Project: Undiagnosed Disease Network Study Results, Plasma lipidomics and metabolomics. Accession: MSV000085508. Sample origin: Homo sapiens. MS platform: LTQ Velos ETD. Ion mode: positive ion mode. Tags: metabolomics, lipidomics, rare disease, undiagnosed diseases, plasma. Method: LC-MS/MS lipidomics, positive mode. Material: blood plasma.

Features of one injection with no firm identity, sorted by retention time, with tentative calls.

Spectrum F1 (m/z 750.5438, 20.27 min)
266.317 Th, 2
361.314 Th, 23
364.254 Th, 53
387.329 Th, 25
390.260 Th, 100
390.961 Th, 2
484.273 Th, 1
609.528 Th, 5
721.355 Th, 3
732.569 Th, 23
Composition C43H77NO7P+; not identified further. A better scan would help confirm this.

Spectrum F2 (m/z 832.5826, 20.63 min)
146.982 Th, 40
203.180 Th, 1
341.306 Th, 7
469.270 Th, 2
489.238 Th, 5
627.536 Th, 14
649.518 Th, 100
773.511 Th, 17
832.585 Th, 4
Tentatively the lipid PC 38:4 (C46H84NO8P, [M+Na]+).
Assigned peaks: m/z 146.982 C2H5NaO4P+; m/z 341.306 C21H41O3+; m/z 489.238 C25H39NaO6P+; m/z 773.511 C43H75NaO8P+ (C3H9N lost); m/z 832.585 C46H84NNaO8P+ (precursor)

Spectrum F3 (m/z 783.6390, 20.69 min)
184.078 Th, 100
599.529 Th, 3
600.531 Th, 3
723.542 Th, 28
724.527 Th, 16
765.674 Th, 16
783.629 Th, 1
Best ion formula, uncertain: C45H88N2O6P+.

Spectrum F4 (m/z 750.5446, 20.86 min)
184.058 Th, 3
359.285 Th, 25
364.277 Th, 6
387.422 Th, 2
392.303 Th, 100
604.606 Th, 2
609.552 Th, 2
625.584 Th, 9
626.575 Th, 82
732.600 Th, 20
Best ion formula, uncertain: C43H77NO7P+.

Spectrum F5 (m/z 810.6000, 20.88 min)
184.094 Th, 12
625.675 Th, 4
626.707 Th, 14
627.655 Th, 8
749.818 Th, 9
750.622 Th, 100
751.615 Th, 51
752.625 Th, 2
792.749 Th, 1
Best ion formula, uncertain: C46H85NO8P+. A better scan would help confirm this.

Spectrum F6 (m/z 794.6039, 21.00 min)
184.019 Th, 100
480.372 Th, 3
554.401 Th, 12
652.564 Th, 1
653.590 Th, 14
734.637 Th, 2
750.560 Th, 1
Best ion formula, uncertain: C46H85NO7P+. A better scan would help confirm this. Some main peaks are unassigned, so the spectrum may be mixed.

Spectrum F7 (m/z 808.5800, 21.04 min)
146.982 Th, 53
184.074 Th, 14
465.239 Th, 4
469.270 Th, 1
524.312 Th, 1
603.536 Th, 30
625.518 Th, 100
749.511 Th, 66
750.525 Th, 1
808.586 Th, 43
Best ion formula, uncertain: C44H84NNaO8P+. Class: Glycerophospholipids.
Assigned peaks: m/z 146.982 C2H5NaO4P+; m/z 749.511 C41H75NaO8P+ (C3H9N lost); m/z 808.586 C44H84NNaO8P+ (precursor)

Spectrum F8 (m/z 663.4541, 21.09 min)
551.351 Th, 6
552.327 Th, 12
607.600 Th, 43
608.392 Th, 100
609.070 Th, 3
Composition C42H64O4P+; not identified further. A better scan would help confirm this. Some main peaks are unassigned, so the spectrum may be mixed.

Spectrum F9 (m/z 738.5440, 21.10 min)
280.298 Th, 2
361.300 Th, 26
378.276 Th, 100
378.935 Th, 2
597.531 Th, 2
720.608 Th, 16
Composition C42H77NO7P+; not identified further. Class: Glycerophospholipids. A better scan would help confirm this.
Assigned peaks: m/z 378.276 C19H41NO4P+

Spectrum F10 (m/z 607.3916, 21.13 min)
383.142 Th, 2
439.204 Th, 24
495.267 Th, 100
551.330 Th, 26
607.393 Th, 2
Ion C38H56O4P+, likely [M+H]+ of C38H55O4P; structure open. Class: Organic phosphoric acids and derivatives.
Possible structures for C38H55O4P [M+H]+ (probability): 16% CC(C)(C)c1ccc(OP(=O)(Oc2ccc(C(C)(C)C)cc2C(C)(C)C)Oc2ccc(C(C)(C)C)cc2C(C)(C)C)cc1 (in silico); 4% (2-tert-butylphenyl) bis(2,4-ditert-butylphenyl) phosphate, CC(C)(C)c1ccc(OP(=O)(Oc2ccccc2C(C)(C)C)Oc2ccc(C(C)(C)C)cc2C(C)(C)C)c(C(C)(C)C)c1; 80% not listed
Assigned peaks: m/z 439.204 C26H32O4P+; m/z 495.267 C30H40O4P+; m/z 551.330 C34H48O4P+ (C4H8 lost); m/z 607.393 C38H56O4P+ (precursor)

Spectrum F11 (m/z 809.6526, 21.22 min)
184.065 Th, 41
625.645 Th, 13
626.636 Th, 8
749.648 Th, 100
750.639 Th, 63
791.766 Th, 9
Tentatively the lipid SM 42:4;O2 (C47H89N2O6P, [M+H]+). A better scan would help confirm this.
Assigned peaks: m/z 749.648 C46H88NO4P+•; m/z 750.639 C45H87N2O4P+•

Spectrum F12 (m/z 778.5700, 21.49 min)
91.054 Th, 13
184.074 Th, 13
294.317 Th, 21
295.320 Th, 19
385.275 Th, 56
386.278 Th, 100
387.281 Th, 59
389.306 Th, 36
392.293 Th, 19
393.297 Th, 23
Small ions: 91.054 C7H7+. No confident formula. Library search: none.

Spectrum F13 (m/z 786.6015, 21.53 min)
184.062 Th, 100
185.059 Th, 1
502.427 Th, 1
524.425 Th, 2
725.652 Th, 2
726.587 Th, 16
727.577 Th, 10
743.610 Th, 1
Best ion formula, uncertain: C44H85NO8P+. Class: Glycerophospholipids.
Assigned peaks: m/z 184.062 C8H10NO4+

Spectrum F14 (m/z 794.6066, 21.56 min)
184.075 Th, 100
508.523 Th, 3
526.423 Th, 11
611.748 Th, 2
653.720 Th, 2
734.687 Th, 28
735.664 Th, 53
Ion C46H85NO7P+, likely [M+H]+ of C46H84NO7P; structure open. Class: Glycerophospholipids.
Assigned peaks: m/z 184.075 C12H10NO+; m/z 526.423 C27H61NO6P+

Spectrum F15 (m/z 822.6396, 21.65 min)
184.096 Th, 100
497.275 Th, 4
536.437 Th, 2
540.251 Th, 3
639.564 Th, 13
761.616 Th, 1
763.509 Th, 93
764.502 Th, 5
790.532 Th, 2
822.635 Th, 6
Ion C48H89NO7P+, likely [M+H]+ of C48H88NO7P; structure open. A better scan would help confirm this.
Assigned peaks: m/z 184.096 C9H14NO3+; m/z 822.635 C48H89NO7P+ (precursor)

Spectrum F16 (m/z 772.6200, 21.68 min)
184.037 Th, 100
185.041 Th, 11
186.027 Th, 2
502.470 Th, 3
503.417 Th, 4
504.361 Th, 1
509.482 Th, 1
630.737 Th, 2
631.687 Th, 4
Ion C44H87NO7P+, likely [M+H]+ of C44H86NO7P; structure open. A better scan would help confirm this.
Assigned peaks: m/z 184.037 C4H11NO5P+

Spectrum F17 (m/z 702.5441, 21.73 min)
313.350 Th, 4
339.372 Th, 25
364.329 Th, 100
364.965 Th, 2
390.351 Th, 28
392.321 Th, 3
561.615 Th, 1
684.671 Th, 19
Best ion formula, uncertain: C39H77NO7P+. A better scan would help confirm this.

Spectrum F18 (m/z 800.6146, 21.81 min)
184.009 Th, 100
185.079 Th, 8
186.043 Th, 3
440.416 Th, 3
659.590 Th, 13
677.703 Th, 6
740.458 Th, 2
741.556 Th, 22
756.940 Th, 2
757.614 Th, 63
Composition C45H87NO8P+; not identified further. A better scan would help confirm this.

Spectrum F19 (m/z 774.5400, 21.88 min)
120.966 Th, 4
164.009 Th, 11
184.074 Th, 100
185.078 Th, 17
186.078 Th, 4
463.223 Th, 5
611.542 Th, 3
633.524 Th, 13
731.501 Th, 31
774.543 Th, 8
Best ion formula, uncertain: C43H78NNaO7P+. A better scan would help confirm this.
Assigned peaks: m/z 164.009 C2H8NNaO4P+; m/z 463.223 C23H37NaO6P+; m/z 731.501 C41H73NaO7P+ (C2H5N lost); m/z 774.543 C43H78NNaO7P+ (precursor)

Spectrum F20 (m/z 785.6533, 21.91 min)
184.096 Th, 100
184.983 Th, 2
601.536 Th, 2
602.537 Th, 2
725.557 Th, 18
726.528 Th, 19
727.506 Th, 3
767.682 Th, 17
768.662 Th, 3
Best ion formula, uncertain: C45H90N2O6P+.

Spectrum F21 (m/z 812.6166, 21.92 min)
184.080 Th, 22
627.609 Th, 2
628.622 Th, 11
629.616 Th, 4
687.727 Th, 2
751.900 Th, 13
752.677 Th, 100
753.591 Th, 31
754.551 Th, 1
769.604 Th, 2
Best ion formula, uncertain: C46H87NO8P+. Some main peaks are unassigned, so the spectrum may be mixed.

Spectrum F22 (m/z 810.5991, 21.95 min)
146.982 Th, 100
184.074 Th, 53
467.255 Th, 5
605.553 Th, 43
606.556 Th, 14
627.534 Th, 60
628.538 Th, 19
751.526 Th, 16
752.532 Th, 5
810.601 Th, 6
Composition C44H86NNaO8P+; not identified further. A better scan would help confirm this.
Assigned peaks: m/z 146.982 C2H5NaO4P+; m/z 467.255 C23H41NaO6P+; m/z 605.553 C39H73O4+; m/z 751.526 C41H77NaO8P+ (C3H9N lost); m/z 810.601 C44H86NNaO8P+ (precursor)

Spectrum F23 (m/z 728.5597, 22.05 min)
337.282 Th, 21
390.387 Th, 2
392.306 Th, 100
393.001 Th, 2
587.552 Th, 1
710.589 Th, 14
Best ion formula, uncertain: C41H79NO7P+. A better scan would help confirm this.

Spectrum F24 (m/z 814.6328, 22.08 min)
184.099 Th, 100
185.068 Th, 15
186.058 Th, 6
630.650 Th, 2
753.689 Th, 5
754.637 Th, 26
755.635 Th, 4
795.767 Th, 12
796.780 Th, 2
Best ion formula, uncertain: C46H89NO8P+. A better scan would help confirm this. Some main peaks are unassigned, so the spectrum may be mixed.

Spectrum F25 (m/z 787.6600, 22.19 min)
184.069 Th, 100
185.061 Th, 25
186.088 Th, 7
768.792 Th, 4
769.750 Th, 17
Best ion formula, uncertain: C45H90N2O6P+. What was isolated is the M+2 isotope of that ion.

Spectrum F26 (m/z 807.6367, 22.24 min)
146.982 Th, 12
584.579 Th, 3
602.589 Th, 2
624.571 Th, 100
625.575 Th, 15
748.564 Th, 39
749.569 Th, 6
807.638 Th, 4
Tentatively the lipid SM 40:2;O2 (C45H89N2O6P, [M+Na]+).
Assigned peaks: m/z 146.982 C2H5NaO4P+; m/z 748.564 C42H80NNaO6P+ (C3H9N lost); m/z 807.638 C45H89N2NaO6P+ (precursor)

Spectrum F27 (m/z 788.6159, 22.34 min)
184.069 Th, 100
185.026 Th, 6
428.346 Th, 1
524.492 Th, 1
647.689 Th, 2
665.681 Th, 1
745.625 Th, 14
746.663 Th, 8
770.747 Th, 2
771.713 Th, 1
Composition C44H87NO8P+; not identified further.

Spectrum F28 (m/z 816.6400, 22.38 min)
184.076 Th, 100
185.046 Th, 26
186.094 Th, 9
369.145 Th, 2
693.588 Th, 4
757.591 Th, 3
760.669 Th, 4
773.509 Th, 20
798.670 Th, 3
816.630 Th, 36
Tentatively the lipid PC 38:2 (C46H88NO8P, [M+H]+). What was isolated is the M+2 isotope of that ion.

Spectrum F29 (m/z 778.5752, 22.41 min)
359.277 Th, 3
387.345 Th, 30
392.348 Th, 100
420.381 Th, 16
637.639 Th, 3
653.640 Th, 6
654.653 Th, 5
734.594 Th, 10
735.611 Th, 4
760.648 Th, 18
Composition C45H81NO7P+; not identified further. A better scan would help confirm this.

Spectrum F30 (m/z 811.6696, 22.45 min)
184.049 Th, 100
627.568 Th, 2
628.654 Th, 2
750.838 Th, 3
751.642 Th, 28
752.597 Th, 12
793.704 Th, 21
Tentatively the lipid SM 42:3;O2 (C47H91N2O6P, [M+H]+).
Assigned peaks: m/z 752.597 C44H83NO6P+ (C3H9N lost)

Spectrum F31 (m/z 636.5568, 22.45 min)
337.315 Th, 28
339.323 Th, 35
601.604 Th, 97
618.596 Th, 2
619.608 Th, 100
Likely inorganic or metal-containing ion.

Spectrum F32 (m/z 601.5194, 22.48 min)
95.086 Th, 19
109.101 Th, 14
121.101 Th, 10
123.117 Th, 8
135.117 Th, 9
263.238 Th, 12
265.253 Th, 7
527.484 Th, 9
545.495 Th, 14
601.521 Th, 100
Best ion formula, uncertain: C39H69O4+.
Assigned peaks: m/z 95.086 C7H11+; m/z 109.101 C8H13+; m/z 121.101 C9H13+; m/z 123.117 C9H15+; m/z 135.117 C10H15+; m/z 263.238 C18H31O+; m/z 265.253 C18H33O+; m/z 527.484 C36H63O2+ (C3H6O2 lost); m/z 545.495 C36H65O3+ (C3H4O lost); m/z 601.521 C39H69O4+ (precursor)

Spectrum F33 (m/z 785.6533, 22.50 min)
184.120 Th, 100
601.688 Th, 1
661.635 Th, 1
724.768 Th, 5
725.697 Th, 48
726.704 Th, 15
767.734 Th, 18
Best ion formula, uncertain: C45H90N2O6P+.

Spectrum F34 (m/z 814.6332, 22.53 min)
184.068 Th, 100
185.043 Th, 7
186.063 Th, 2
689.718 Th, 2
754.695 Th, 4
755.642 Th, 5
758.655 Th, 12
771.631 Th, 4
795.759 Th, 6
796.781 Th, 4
Best ion formula, uncertain: C46H89NO8P+. Some main peaks are unassigned, so the spectrum may be mixed.
